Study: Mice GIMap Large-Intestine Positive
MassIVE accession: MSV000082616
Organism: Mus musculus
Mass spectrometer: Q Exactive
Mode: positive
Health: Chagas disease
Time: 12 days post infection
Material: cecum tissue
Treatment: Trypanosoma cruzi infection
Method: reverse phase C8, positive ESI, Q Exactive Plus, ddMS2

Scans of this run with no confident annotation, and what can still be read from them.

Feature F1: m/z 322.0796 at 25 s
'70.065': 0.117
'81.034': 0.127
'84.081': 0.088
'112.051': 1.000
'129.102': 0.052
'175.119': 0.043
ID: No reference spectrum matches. Tentative formulas, best first: C10H17N3O7P+, score 0.59. If right, neutral C10H16N3O7P, [M+H]+. Under C10H17N3O7P+: fragments: 129.102 C6H13N2O+, 112.051 C4H6N3O+, 84.081 C5H10N+, 81.034 C5H5O+, 70.065 C4H8N+.

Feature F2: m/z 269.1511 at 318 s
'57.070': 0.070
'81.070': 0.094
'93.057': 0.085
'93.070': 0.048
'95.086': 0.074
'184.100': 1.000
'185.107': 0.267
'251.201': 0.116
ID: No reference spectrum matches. No formula scored well. Fragments with one fitting formula: 95.086 C7H11+, 81.070 C6H9+, 57.070 C4H9+.

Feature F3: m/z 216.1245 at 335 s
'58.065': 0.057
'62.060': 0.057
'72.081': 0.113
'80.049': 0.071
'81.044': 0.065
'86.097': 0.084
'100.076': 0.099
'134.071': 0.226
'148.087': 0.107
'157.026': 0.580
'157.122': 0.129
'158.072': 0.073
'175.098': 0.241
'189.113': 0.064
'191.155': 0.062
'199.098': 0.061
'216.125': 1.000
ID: Best ion formula, uncertain: C11H14N5+. Estimated probability 0.56.
Peak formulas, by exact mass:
  58.065 C3H8N+
  72.081 C4H10N+
  80.049 C5H6N+
  81.044 C4H5N2+
  134.071 C7H8N3+ loss of C4H6N2
  148.087 C8H10N3+ loss of C3H4N2
  158.072 C9H8N3+ loss of C2H6N2
  175.098 C9H11N4+ loss of C2H3N
  189.113 C10H13N4+ loss of HCN
  199.098 C11H11N4+ loss of NH3
  216.125 precursor

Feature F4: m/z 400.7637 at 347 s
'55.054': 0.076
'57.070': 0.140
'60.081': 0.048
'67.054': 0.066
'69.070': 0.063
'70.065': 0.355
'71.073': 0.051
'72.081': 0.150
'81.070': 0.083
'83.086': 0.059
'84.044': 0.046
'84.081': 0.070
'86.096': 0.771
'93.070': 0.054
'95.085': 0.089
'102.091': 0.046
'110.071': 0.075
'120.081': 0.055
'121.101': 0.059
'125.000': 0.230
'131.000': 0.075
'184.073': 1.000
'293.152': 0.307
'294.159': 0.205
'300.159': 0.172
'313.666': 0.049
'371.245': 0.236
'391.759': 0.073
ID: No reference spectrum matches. No formula scored well. Fragments with one fitting formula: 121.101 C9H13+, 120.081 C8H10N+, 110.071 C5H8N3+, 95.085 C7H11+, 93.070 C7H9+, 86.096 C5H12N+, 84.081 C5H10N+, 83.086 C6H11+, 81.070 C6H9+, 72.081 C4H10N+, 70.065 C4H8N+, 69.070 C5H9+, 67.054 C5H7+, 57.070 C4H9+, 55.054 C4H7+. Often a marker: 70.065 (proline immonium); isomers are possible.

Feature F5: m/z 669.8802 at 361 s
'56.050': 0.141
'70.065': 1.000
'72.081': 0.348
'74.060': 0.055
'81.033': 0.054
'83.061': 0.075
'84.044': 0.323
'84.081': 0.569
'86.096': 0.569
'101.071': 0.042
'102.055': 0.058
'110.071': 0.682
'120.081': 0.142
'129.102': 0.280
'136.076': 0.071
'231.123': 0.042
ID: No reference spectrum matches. No formula scored well. Fragments with one fitting formula: 136.076 C8H10NO+, 129.102 C6H13N2O+, 120.081 C8H10N+, 110.071 C5H8N3+, 102.055 C4H8NO2+, 86.096 C5H12N+, 84.081 C5H10N+, 84.044 C4H6NO+, 83.061 C4H7N2+, 81.033 C5H5O+, 74.060 C3H8NO+, 72.081 C4H10N+, 70.065 C4H8N+, 56.050 C3H6N+. Often a marker: 110.071 (histidine immonium), 86.096 (leucine or isoleucine immonium), 84.081 (lysine or pipecolate immonium); isomers are possible.

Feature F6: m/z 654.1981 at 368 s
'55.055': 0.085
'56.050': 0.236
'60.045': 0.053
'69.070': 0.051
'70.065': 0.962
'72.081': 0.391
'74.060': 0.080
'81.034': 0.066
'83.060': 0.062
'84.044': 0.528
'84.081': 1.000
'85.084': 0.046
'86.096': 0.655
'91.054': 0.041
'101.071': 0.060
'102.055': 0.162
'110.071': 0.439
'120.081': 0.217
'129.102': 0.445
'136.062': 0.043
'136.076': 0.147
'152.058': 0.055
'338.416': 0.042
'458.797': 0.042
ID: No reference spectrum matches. Tentative formulas, best first: C24H36N3O18+, score 0.23. Fragments with one fitting formula: 136.076 C8H10NO+, 120.081 C8H10N+, 110.071 C5H8N3+, 102.055 C4H8NO2+, 101.071 C4H9N2O+, 86.096 C5H12N+, 84.081 C5H10N+, 84.044 C4H6NO+, 83.060 C4H7N2+, 81.034 C5H5O+, 74.060 C3H8NO+, 72.081 C4H10N+, 70.065 C4H8N+, 69.070 C5H9+, 60.045 C2H6NO+, 56.050 C3H6N+, 55.055 C4H7+. Often a marker: 120.081 (phenylalanine immonium), 110.071 (histidine immonium), 86.096 (leucine or isoleucine immonium); isomers are possible.
